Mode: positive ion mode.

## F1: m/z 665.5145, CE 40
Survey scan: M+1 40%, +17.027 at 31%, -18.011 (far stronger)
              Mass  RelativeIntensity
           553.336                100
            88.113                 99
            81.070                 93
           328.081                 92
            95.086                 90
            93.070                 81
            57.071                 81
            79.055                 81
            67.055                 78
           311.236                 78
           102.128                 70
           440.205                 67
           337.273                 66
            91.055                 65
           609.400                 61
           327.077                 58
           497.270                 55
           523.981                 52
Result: Best ion formula, uncertain: C43H69O5+. Much of the strong signal is not assigned to this ion. Observed at 14.7 min.

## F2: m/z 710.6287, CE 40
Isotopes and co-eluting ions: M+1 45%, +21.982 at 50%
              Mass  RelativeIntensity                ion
           437.361                100
            88.113                 83
           577.520                 56 C37H69O4+ loss of C6H15NO2
            71.086                 51           C5H11+
           411.346                 49        C25H47O4+
           102.128                 38
            95.086                 30           C7H11+
            81.070                 28            C6H9+
            67.055                 27            C5H7+
            57.070                 24            C4H9+
            69.070                 21            C5H9+
           241.087                 19
            59.061                 16
           193.101                 16          C15H13+
            77.097                 15
            51.928                 14
Result: Ion formula C43H84NO6+; adduct and structure open. Estimated probability 0.98. Observed at 14.7 min.

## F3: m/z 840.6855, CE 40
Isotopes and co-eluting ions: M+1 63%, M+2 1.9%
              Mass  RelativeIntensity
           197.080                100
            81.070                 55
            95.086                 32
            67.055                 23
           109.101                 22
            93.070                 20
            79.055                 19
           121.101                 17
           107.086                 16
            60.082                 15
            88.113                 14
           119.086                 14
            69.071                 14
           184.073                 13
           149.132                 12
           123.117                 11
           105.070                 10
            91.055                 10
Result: Small ions: 149.132 C11H17+, 123.117 C9H15+, 121.101 C9H13+, 119.086 C9H11+, 109.101 C8H13+, 107.086 C8H11+, 105.070 C8H9+, 95.086 C7H11+, 93.070 C7H9+, 91.055 C7H7+, 88.113 C5H14N+, 81.070 C6H9+, 79.055 C6H7+, 69.071 C5H9+, 67.055 C5H7+, 60.082 C3H10N+. No formula scored well. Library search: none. Observed at 14.7 min.

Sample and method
Organism: Mus musculus
Mass spectrometer: Thermo Q Exactive Plus Orbitrap
Time: 3 days post-surgery
Material: heart
Treatment: transverse aortic constriction
Method: positive ion mode, reversed phase C18
Genotype: Fgf21 floxed control (wild type)
Sample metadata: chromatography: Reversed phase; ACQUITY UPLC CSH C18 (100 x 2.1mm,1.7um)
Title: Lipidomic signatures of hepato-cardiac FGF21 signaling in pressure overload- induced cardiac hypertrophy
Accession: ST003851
